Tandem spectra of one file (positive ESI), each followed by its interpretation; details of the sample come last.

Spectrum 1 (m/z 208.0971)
84.9599 112
91.0543 134 C7H7+ (C4H7NO3 lost)
116.0708 23
125.9861 18
135.0441 23
138.0661 21
143.9973 37
148.0760 41 C9H10NO+ (C2H4O2 lost)
148.1123 43
149.0603 38 C9H9O2+ (C2H5NO lost)
150.0915 21
162.0917 152 C10H12NO+ (CH2O2 lost)
162.1285 18
163.0389 35 C9H7O3+ (C2H7N lost)
164.1069 18
165.0770 24
180.1020 25
190.0497 25
190.0863 758 C11H12NO2+ (H2O lost)
190.1225 106
193.0961 109
208.0968 999 C11H14NO3+ precursor
ID: Likely formula C11H13NO3 ([M+H]+, ion C11H14NO3+). Retention time: 1.9 min.

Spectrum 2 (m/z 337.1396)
99.0440 14
101.0600 14
111.0444 16 C6H7O2+
157.1011 16 C12H13+ (C4H8N2O6 lost)
161.0959 14
176.0919 27 C7H14NO4+ (C9H7NO2 lost)
177.0946 30
233.1269 14
273.1261 48
274.1073 21 C15H16NO4+ (CH5NO2 lost)
275.1394 57 C15H19N2O3+ (CH2O3 lost)
277.1175 25 C14H17N2O4+ (C2H4O2 lost)
291.0970 19 C14H15N2O5+ (C2H6O lost)
291.1329 72
293.1505 19 C15H21N2O4+ (CO2 lost)
301.1173 78
302.1039 19
319.0903 46
319.1286 390 C16H19N2O5+ (H2O lost)
319.1663 31
320.1115 37
337.1399 999 C16H21N2O6+ precursor
ID: Likely formula C16H20N2O6 ([M+H]+, ion C16H21N2O6+). Retention time: 2.2 min.

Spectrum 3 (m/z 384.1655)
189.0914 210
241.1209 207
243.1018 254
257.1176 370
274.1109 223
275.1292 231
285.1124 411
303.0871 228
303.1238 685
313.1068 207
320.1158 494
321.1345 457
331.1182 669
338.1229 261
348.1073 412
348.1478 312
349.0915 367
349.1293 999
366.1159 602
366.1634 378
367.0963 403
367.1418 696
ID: Losses from the precursor: H2O + NH3 to 349.1293, C2H6O to 338.1229. No confident formula. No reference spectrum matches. Retention time: 3.5 min.

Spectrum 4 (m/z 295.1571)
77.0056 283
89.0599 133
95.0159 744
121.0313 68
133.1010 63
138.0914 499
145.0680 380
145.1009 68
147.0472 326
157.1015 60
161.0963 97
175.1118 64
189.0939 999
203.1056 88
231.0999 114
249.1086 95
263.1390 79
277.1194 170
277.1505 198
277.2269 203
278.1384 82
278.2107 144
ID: Small ions: 157.1015 C12H13+, 145.1009 C11H13+, 138.0914 C8H12NO+, 133.1010 C10H13+, 89.0599 C4H9O2+. No confident formula. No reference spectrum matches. Retention time: 3.7 min.

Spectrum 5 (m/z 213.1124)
83.0857 452 C6H11+ (C5H6O4 lost)
93.0699 195 C7H9+ (C4H8O4 lost)
95.0492 93 C6H7O+ (C5H10O3 lost)
95.0855 157 C7H11+ (C4H6O4 lost)
97.0649 119 C6H9O+ (C5H8O3 lost)
99.0441 183 C5H7O2+ (C6H10O2 lost)
107.0855 190 C8H11+ (C3H6O4 lost)
109.0648 115 C7H9O+ (C4H8O3 lost)
111.0804 324 C7H11O+ (C4H6O3 lost)
121.0648 110 C8H9O+ (C3H8O3 lost)
121.1011 94 C9H13+ (C2H4O4 lost)
135.0804 149 C9H11O+ (C2H6O3 lost)
139.0755 168 C8H11O2+ (C3H6O2 lost)
149.0962 223 C10H13O+ (CH2O2 + H2O lost)
153.0911 133 C9H13O2+ (C2H4O2 lost)
157.0860 169 C8H13O3+ (C3H4O lost)
167.1067 127 C10H15O2+ (CH2O2 lost)
175.0965 296 C8H15O4+ (C3H2 lost)
177.0910 190 C11H13O2+ (2 H2O lost)
185.0710 401
195.1016 267 C11H15O3+ (H2O lost)
213.1117 999 C11H17O4+ precursor
ID: Likely formula C11H16O4 ([M+H]+, ion C11H17O4+). Retention time: 4.2 min.
Structure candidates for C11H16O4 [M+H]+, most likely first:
- 0.18 8-oxo-8-prop-2-ynoxyoctanoic acid, C#CCOC(=O)CCCCCCC(=O)O
- 0.82 none of these

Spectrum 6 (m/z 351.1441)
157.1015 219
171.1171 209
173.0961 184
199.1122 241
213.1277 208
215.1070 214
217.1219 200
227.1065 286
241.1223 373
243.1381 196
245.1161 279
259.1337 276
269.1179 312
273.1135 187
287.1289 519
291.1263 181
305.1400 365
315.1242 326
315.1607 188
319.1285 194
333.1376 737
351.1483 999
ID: Losses from the precursor: CH2O2 + H2O to 287.1289. Small ions: 171.1171 C13H15+, 157.1015 C12H13+. No confident formula. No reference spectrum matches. Retention time: 4.3 min.

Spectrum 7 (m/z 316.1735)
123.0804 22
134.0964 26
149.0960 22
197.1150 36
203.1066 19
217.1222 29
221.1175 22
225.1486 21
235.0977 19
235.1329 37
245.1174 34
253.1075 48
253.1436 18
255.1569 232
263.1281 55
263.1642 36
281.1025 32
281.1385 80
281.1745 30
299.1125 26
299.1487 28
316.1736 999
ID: Small ions: 149.0960 C10H13O+, 134.0964 C9H12N+, 123.0804 C8H11O+. No confident formula. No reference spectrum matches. Retention time: 4.9 min.

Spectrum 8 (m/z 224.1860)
83.0857 62 C6H11+ (C4H15NO4 lost)
89.0599 999 C4H9O2+ (C6H17NO2 lost)
98.9843 596
101.0961 159 C6H13O+ (C4H13NO3 lost)
107.0704 54 C4H11O3+ (C6H15NO lost)
108.0887 58
113.9638 61
119.0492 63
127.0156 334
133.0860 380
145.1224 132 C8H17O2+ (C2H9NO2 lost)
150.1006 104
151.0967 347 C6H15O4+ (C4H11N lost)
154.0955 72
155.0469 247
178.1228 63
182.0810 81
183.0780 156
192.1027 52
206.1186 118
206.1543 54
207.1592 345 C10H23O4+ (NH3 lost)
ID: Tentative composition C10H26NO4+. This ion alone may not settle the call. Retention time: 5.4 min.

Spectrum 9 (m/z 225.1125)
93.0701 167 C7H9+ (C5H8O4 lost)
95.0857 201 C7H11+ (C5H6O4 lost)
107.0857 315 C8H11+ (C4H6O4 lost)
109.0649 152 C7H9O+ (C5H8O3 lost)
109.1014 343 C8H13+ (C4H4O4 lost)
119.0856 256 C9H11+ (C3H6O4 lost)
121.1013 288 C9H13+ (C3H4O4 lost)
123.0443 151 C7H7O2+ (C5H10O2 lost)
123.0805 252 C8H11O+ (C4H6O3 lost)
137.0962 192 C9H13O+ (C3H4O3 lost)
147.1169 153 C11H15+ (CH2O4 lost)
149.0962 247 C10H13O+ (C2H4O3 lost)
151.0756 166 C9H11O2+ (C3H6O2 lost)
161.0964 258 C11H13O+ (CH2O2 + H2O lost)
161.1326 215
165.0911 200 C10H13O2+ (C2H4O2 lost)
165.1276 153
179.1069 436 C11H15O2+ (CH2O2 lost)
189.1276 219
207.1020 350 C12H15O3+ (H2O lost)
207.1380 521
225.1121 999 C12H17O4+ precursor
ID: Likely formula C12H16O4 ([M+H]+, ion C12H17O4+). Retention time: 5.4 min.

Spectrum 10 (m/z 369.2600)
83.0493 31
87.0441 31
99.0805 35
102.0550 999 C4H8NO2+
109.0648 23
115.0754 57 C6H11O2+
117.0910 516 C6H13O2+
142.0865 37
160.0970 27
175.1330 217 C9H19O3+ (C7H18N2O4 lost)
203.1069 21
217.1225 23
233.1746 61 C12H25O4+ (C4H12N2O3 lost)
259.1324 29
287.1275 33
287.1639 23
305.1383 39
309.2273 404 C15H33O6+ (CH4N2O lost)
333.1355 27
333.1643 25
351.1432 35
352.2327 44 C16H34NO7+ (NH3 lost)
ID: Likely formula C16H33NO7 ([M+NH4]+, ion C16H37N2O7+). Retention time: 5.8 min.

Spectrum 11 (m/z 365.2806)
81.0701 85 C6H9+
107.0855 84 C8H11+
119.0857 81 C9H11+
130.0865 154 C6H12NO2+
147.1129 320 C6H15N2O2+
157.1013 83 C12H13+
171.1168 101 C13H15+ (C8H22N2O3 lost)
173.0966 74 C12H13O+ (C9H24N2O2 lost)
219.1747 999 C15H23O+ (C6H14N2O2 lost)
255.1388 111
257.1545 77
273.1488 95
283.1334 108
283.1695 77
287.1281 88
301.1437 203
301.1803 105
319.1547 158
329.1386 123
329.1754 110
347.1495 211
347.1866 117
ID: Tentative composition C21H37N2O3+. Retention time: 5.9 min.

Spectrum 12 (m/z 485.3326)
81.0702 247 C6H9+
83.0494 999 C5H7O+
85.0650 117 C5H9O+
87.0443 202 C4H7O2+
97.0648 98 C6H9O+
99.0442 157 C5H7O2+
101.0601 92 C5H9O2+
107.0856 72 C8H11+
109.0652 142 C7H9O+
111.0806 78 C7H11O+
115.0756 129 C6H11O2+
117.0912 120 C6H13O2+
123.0806 70 C8H11O+
127.0755 508 C7H11O2+
129.0911 145 C7H13O2+
135.0806 60 C9H11O+
141.0913 228 C8H13O2+
147.0806 63 C10H11O+
159.1017 133 C8H15O3+
159.1159 67
173.0969 61 C12H13O+
199.1119 89 C14H15O+
ID: Likely formula C23H48O10 ([M+H]+, ion C23H49O10+). Class: Organooxygen compounds. Retention time: 6.3 min.

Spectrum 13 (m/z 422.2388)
83.0493 60 C5H7O+
83.0857 283 C6H11+
87.0440 87 C4H7O2+
89.0598 117 C4H9O2+
95.0856 52 C7H11+
111.0805 217 C7H11O+
139.0753 60 C8H11O2+
155.0708 92 C8H11O3+
157.0861 164 C8H13O3+
175.0967 372 C8H15O4+
213.1120 999 C11H17O4+
217.1067 51 C10H17O5+
227.1280 62 C12H19O4+ (C7H17NO5 lost)
231.1229 398 C11H19O5+ (C8H17NO4 lost)
295.1692 56
323.1638 55
341.1739 123
359.1484 61
359.1870 57
369.1926 99
387.2042 676
405.1940 110
ID: Tentative composition C19H36NO9+. Retention time: 6.9 min.

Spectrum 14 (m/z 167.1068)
79.0545 62 C6H7+ (C4H8O2 lost)
81.0701 66 C6H9+ (C4H6O2 lost)
84.9599 999
91.0543 47 C7H7+ (C3H8O2 lost)
93.0700 150 C7H9+ (C3H6O2 lost)
95.0856 27
102.9703 163
105.0698 35
107.0856 143 C8H11+ (C2H4O2 lost)
109.0649 91 C7H9O+ (C3H6O lost)
111.0442 30
120.9809 58
121.0649 135 C8H9O+ (C2H6O lost)
121.1012 280 C9H13+ (CH2O2 lost)
123.1169 31
125.0598 29
125.9864 37
131.0856 226 C10H11+ (2 H2O lost)
139.1119 32
143.9969 54
149.0962 706 C10H13O+ (H2O lost)
167.1068 374 C10H15O2+ precursor
ID: Ion formula C10H15O2+; adduct and structure open. Retention time: 7.1 min.

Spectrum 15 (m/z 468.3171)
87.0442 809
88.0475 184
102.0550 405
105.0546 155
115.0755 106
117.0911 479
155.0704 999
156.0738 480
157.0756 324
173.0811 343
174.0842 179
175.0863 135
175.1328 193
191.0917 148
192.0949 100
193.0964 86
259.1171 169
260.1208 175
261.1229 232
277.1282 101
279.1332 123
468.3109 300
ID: Small ions: 173.0811 C8H13O4+, 157.0756 C10H9N2+, 155.0704 C8H11O3+, 117.0911 C6H13O2+, 115.0755 C6H11O2+, 105.0546 C4H9O3+, 102.0550 C4H8NO2+, 87.0442 C4H7O2+. No confident formula. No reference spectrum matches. Retention time: 7.3 min.

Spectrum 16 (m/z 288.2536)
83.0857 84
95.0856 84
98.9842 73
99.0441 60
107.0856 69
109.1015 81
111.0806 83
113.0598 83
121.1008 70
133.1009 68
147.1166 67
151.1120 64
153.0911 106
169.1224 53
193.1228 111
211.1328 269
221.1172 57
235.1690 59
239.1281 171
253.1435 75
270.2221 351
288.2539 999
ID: Tentative composition C16H34NO3+. This spectrum alone may not be enough to confirm it. Retention time: 7.4 min.

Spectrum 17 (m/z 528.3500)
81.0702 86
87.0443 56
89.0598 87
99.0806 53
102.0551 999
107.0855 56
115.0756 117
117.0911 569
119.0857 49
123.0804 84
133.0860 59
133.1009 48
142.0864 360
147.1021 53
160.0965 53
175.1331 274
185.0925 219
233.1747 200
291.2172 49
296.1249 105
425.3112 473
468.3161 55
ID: Small ions: 160.0965 C7H14NO3+, 147.1021 C7H15O3+, 142.0864 C7H12NO2+, 133.0860 C6H13O3+, 123.0804 C8H11O+, 117.0911 C6H13O2+, 115.0756 C6H11O2+, 107.0855 C8H11+, 102.0551 C4H8NO2+, 99.0806 C6H11O+, 89.0598 C4H9O2+, 87.0443 C4H7O2+, 81.0702 C6H9+. No confident formula. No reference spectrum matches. Retention time: 7.5 min.

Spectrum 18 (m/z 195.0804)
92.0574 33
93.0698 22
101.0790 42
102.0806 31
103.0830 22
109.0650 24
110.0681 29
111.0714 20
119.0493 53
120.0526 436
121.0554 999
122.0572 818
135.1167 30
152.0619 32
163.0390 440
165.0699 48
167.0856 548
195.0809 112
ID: Tentative composition C14H11O+. This spectrum alone may not be enough to confirm it. Much of the strong signal is not assigned to this ion. Retention time: 7.8 min.

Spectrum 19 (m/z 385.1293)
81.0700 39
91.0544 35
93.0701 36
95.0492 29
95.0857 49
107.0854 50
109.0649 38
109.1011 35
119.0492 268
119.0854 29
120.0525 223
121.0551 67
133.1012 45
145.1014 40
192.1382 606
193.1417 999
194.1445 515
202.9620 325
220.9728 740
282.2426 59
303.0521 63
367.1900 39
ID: Ion formula C16H26NaO7S+; adduct and structure open. This ion alone may not settle the call. Retention time: 7.9 min.

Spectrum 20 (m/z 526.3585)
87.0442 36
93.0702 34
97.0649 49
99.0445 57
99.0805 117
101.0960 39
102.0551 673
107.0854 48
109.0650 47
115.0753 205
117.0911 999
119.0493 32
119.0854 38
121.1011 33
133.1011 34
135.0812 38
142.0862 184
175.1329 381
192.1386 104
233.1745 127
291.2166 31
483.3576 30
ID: Candidate ion formulas, none certain: C25H52NO10+ 0.65. Assuming C25H52NO10+: peaks explained: 233.1745 C12H25O4+, 192.1386 C12H18NO+, 175.1329 C9H19O3+, 117.0911 C6H13O2+, 115.0753 C6H11O2+, 109.0650 C7H9O+, 107.0854 C8H11+, 99.0805 C6H11O+, 99.0445 C5H7O2+, 97.0649 C6H9O+. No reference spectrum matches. Retention time: 8.0 min.

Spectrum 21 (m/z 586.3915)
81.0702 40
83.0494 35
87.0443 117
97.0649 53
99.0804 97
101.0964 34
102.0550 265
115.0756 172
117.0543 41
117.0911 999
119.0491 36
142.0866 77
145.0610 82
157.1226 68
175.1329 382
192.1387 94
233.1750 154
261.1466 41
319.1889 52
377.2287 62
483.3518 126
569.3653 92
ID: Small ions: 157.1226 C9H17O2+, 145.0610 C5H9N2O3+, 142.0866 C7H12NO2+, 117.0911 C6H13O2+, 115.0756 C6H11O2+, 102.0550 C4H8NO2+, 99.0804 C6H11O+, 97.0649 C6H9O+, 87.0443 C4H7O2+. Candidate ion formulas, none certain: C27H52N7O7+ 0.11. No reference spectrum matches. Retention time: 8.0 min.

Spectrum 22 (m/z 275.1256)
81.0700 53 C6H9+ (C8H11NaO4 lost)
95.0856 59 C7H11+ (C7H9NaO4 lost)
107.0858 58 C8H11+ (C6H9NaO4 lost)
109.1012 46 C8H13+ (C6H7NaO4 lost)
115.0755 64 C6H11O2+ (C8H9NaO2 lost)
119.0855 58 C9H11+ (C5H9NaO4 lost)
133.1013 54 C10H13+ (C4H7NaO4 lost)
145.1014 55 C11H13+ (C3H7NaO4 lost)
147.1167 49 C11H15+ (C3H5NaO4 lost)
157.1007 61 C12H13+ (C2H7NaO4 lost)
159.1172 53 C12H15+ (C2H5NaO4 lost)
173.0962 47 C12H13O+ (C2H7NaO3 lost)
175.1120 50 C12H15O+ (C2H5NaO3 lost)
185.1321 55
215.1069 74 C14H15O2+ (H5NaO2 lost)
215.1427 53
229.1237 54
229.1591 82
239.1426 51
257.1172 95
257.1538 126
275.1259 999 C14H20NaO4+ precursor
ID: Likely formula C14H20O4 ([M+Na]+, ion C14H20NaO4+). Retention time: 8.2 min.

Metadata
Source given for the study: environmental samples
Instrument: Q Exactive
Preparation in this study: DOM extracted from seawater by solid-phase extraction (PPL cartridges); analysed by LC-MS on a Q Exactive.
Sample: setting: coral reef; method: Q Exactive LC-MS; material: coral reef seawater dissolved organic matter; extract: solid-phase extraction (PPL)
Project: DOM - Curacao Coral Reef
